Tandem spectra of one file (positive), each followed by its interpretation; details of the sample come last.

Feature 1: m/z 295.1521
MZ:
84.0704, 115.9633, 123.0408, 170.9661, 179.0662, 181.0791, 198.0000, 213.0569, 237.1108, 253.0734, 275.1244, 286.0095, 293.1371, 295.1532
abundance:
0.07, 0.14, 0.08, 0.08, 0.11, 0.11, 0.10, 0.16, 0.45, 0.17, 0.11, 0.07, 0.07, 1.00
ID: Ion formula probably C14H24NaO5+. Elutes at 792 s.

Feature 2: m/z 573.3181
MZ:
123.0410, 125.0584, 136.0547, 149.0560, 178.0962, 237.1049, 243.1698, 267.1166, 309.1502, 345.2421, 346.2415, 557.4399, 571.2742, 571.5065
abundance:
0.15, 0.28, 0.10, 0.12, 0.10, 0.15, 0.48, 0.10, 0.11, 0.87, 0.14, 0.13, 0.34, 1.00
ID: No confident match or formula. Elutes at 791 s.

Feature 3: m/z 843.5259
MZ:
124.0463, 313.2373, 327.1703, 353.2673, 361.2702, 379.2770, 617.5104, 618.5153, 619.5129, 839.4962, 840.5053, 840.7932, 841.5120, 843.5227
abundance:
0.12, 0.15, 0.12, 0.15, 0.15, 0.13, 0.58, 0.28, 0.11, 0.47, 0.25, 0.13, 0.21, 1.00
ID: Ion formula probably C46H76NaO12+. This scan alone may not settle the call. Elutes at 791 s.

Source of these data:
Organism: Citrus sinensis
Mass spectrometer: maXis 4G
Preparation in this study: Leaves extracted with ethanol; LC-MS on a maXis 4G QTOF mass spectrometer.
Extract: ethanol
Method: maXis 4G LC-MS
Material: leaf
Project: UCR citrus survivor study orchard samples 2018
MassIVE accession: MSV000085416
